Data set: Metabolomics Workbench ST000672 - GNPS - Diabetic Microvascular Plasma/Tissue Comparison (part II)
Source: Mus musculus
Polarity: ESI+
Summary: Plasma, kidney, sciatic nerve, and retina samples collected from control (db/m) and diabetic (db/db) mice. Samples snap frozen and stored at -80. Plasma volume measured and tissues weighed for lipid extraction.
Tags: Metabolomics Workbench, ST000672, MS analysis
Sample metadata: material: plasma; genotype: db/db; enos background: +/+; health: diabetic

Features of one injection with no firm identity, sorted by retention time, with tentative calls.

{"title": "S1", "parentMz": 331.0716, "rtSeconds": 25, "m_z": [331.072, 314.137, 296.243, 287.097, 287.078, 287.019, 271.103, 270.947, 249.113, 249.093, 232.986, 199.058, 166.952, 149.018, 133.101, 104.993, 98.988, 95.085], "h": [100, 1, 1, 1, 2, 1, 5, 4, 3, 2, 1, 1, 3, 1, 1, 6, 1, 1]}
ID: Low-mass fragments fit 133.101 C10H13+, 95.085 C7H11+.

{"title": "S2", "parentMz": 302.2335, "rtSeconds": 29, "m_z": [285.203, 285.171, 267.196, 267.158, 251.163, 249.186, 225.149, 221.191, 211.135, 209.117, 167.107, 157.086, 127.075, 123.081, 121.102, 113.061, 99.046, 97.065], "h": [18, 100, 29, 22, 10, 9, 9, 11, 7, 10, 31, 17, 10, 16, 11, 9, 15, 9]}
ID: Neutral losses: H2O + NH3 to 267.196. Low-mass fragments fit 113.061 C6H9O2+, 97.065 C6H9O+.

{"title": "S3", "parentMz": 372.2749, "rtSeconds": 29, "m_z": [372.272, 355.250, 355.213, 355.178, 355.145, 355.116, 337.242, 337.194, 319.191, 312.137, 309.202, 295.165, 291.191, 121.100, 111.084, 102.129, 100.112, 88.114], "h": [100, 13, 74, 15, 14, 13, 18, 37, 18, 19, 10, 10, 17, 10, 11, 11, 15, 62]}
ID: Neutral losses: NH3 to 355.250. Low-mass fragments fit 100.112 C6H14N+.

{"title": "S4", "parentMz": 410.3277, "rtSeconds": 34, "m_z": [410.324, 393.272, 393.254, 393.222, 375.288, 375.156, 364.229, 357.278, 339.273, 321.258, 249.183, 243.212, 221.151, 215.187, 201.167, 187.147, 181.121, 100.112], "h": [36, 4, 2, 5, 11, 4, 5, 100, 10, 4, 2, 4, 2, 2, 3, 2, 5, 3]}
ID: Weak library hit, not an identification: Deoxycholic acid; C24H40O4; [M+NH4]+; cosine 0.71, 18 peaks. Ranked ion formulas (unconfirmed): C24H44NO4+ 0.56. Assuming C24H44NO4+: main product ions: 375.288 C24H39O3+, 357.278 C24H37O2+.

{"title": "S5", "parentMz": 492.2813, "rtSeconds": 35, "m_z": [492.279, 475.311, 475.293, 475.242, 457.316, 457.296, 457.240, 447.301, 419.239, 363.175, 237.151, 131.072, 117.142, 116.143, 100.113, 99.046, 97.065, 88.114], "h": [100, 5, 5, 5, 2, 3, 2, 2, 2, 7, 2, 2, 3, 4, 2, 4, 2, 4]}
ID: Low-mass fragments fit 116.143 C7H18N+, 100.113 C6H14N+.

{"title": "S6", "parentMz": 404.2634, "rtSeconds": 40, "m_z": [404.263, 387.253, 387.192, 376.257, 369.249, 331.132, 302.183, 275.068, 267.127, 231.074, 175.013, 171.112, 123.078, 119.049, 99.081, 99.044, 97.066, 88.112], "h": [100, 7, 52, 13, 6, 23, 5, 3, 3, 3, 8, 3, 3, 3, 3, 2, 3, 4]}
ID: Low-mass fragments fit 99.081 C6H11O+, 88.112 C5H14N+.

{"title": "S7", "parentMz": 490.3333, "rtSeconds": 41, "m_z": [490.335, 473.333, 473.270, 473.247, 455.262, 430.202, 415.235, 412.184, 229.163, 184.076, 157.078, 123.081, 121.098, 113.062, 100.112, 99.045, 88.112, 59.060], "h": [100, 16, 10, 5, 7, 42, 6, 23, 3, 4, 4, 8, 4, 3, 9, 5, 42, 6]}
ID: Low-mass fragments fit 100.112 C6H14N+, 99.045 C5H7O2+, 88.112 C5H14N+, 59.060 C2H7N2+.

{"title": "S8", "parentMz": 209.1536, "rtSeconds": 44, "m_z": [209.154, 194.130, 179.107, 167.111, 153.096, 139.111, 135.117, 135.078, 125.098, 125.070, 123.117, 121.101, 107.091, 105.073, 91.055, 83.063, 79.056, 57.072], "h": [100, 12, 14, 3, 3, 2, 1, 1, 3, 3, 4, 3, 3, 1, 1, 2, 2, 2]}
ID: C13H21O2+; most likely C13H20O2 as [M+H]+. No structure assigned. Confidence 0.80.
Possible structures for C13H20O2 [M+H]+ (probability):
- CC(=O)C=CC12OC1(C)CCCC2(C)C (30%)
- 2,6-ditert-butylpyran-4-one, CC(C)(C)c1cc(=O)cc(C(C)(C)C)o1 (8%)
- something else (62%)
Annotated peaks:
- 209.154 = precursor
- 194.130 = C12H18O2+•
- 179.107 = C11H15O2+ (loss of C2H6)
- 135.117 = C10H15+ (loss of C3H6O2)
- 123.117 = C9H15+ (loss of C4H6O2)
- 121.101 = C9H13+ (loss of C4H8O2)
- 91.055 = C7H7+

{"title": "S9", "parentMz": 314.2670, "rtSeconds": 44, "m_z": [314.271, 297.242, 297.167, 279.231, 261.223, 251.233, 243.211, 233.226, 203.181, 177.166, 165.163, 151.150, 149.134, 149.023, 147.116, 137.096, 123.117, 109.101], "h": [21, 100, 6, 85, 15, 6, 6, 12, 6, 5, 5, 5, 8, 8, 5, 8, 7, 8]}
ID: C18H36NO3+; most likely C18H32O3 as [M+NH4]+. No structure assigned. Confidence 0.86.
Annotated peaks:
- 314.271 = precursor
- 297.242 = C18H33O3+ (loss of NH3)
- 279.231 = C18H31O2+ (loss of H2O + NH3)
- 261.223 = C18H29O+ (loss of 2 H2O + NH3)
- 243.211 = C18H27+ (loss of H9NO3)
- 233.226 = C17H29+ (loss of CH7NO3)
- 149.134 = C11H17+
- 137.096 = C9H13O+
- 123.117 = C9H15+
- 109.101 = C8H13+

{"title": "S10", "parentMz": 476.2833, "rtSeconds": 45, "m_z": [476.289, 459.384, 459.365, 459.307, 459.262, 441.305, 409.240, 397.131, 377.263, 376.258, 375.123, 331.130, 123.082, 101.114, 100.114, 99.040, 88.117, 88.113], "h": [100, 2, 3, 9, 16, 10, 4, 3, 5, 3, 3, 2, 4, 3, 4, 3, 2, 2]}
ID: Low-mass fragments fit 88.113 C5H14N+.

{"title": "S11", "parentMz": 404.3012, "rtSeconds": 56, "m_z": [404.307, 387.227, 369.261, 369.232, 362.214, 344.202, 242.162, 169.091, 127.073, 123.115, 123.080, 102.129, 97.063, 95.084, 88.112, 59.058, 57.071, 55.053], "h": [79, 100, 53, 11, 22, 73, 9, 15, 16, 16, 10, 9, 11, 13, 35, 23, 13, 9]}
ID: Low-mass fragments fit 102.129 C6H16N+, 88.112 C5H14N+, 57.071 C4H9+.

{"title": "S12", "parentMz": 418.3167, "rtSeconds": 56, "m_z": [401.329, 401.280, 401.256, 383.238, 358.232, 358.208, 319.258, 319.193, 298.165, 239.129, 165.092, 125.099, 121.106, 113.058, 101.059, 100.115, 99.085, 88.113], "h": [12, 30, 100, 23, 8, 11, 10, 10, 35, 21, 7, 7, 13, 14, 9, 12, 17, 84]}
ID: Low-mass fragments fit 165.092 C10H13O2+, 88.113 C5H14N+.

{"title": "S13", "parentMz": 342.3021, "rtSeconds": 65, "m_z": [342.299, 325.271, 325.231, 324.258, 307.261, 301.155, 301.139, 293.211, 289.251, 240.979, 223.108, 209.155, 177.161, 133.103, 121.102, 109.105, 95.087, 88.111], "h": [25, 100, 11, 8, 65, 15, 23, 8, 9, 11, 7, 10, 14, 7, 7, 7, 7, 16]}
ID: Low-mass fragments fit 121.102 C9H13+, 95.087 C7H11+.

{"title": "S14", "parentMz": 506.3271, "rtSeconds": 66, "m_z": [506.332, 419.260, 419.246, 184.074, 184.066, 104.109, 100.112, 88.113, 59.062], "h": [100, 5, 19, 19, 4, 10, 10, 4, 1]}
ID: Ranked ion formulas (unconfirmed): C32H44NO4+ 0.46. Low-mass fragments fit 100.112 C6H14N+, 88.113 C5H14N+.

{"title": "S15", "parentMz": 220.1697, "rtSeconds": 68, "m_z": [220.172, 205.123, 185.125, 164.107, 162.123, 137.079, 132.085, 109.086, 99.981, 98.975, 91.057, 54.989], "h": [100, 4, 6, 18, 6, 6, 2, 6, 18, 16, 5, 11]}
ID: Neutral losses: C4H8 to 164.107.

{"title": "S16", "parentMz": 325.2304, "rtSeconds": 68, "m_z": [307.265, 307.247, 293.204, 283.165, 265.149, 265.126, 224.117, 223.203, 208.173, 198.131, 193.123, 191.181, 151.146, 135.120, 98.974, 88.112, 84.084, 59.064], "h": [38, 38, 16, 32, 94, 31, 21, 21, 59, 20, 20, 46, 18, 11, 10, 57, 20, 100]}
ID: Neutral losses: CH4O to 293.204. Low-mass fragments fit 88.112 C5H14N+.

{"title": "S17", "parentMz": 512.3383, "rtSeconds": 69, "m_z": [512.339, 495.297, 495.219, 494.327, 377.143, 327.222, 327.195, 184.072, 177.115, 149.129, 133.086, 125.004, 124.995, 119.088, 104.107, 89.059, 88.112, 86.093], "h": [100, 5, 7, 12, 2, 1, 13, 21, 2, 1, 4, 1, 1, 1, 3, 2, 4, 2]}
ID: Neutral losses: H2O to 494.327. Low-mass fragments fit 104.107 C5H14NO+, 88.112 C5H14N+.

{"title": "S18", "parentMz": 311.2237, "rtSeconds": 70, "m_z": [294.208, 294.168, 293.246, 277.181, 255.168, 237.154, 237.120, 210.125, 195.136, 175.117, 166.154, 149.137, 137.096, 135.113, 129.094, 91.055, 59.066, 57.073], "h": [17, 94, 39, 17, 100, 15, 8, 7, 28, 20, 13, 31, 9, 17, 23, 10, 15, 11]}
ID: Low-mass fragments fit 91.055 C7H7+.

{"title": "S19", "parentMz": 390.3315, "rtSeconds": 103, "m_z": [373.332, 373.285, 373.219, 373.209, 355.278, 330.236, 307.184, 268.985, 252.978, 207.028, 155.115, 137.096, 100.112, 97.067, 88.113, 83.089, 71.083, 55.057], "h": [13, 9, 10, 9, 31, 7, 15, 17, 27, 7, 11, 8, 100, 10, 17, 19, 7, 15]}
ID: Low-mass fragments fit 100.112 C6H14N+, 88.113 C5H14N+.

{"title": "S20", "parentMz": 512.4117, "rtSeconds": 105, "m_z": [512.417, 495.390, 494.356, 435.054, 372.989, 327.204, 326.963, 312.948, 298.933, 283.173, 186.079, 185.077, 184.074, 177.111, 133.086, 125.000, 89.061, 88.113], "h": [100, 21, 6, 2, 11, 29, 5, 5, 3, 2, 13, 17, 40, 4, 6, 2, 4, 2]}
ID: Low-mass fragments fit 89.061 C4H9O2+, 88.113 C5H14N+.

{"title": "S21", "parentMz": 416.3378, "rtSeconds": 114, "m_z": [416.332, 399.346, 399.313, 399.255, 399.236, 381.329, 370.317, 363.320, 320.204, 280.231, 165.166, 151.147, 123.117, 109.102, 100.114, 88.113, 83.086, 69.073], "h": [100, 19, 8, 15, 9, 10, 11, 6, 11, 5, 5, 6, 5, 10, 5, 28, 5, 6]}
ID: Neutral losses: NH3 to 399.313. Low-mass fragments fit 123.117 C9H15+, 109.102 C8H13+, 83.086 C6H11+.

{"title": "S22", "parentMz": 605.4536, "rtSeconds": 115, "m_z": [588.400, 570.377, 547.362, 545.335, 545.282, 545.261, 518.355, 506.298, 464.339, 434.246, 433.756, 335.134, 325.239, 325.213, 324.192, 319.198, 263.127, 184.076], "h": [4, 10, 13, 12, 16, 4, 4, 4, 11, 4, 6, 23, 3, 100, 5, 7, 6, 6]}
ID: Ranked ion formulas (unconfirmed): C35H61N2O6+ 0.09.

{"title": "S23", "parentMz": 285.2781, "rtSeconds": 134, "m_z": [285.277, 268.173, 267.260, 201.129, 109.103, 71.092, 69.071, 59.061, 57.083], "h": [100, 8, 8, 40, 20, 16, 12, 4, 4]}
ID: Low-mass fragments fit 69.071 C5H9+, 59.061 C2H7N2+.

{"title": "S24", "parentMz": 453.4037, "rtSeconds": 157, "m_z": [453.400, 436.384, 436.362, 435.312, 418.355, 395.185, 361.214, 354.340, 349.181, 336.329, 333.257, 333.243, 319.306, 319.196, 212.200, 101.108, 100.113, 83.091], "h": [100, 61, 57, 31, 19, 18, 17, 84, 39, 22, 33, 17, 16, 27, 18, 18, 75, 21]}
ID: Low-mass fragments fit 101.108 C5H13N2+, 100.113 C6H14N+.

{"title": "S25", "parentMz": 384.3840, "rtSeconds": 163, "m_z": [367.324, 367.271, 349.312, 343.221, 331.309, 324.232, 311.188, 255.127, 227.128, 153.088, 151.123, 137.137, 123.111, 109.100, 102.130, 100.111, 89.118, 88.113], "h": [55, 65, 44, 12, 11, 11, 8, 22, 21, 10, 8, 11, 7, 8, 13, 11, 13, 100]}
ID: Tentative composition C24H50NO2+.
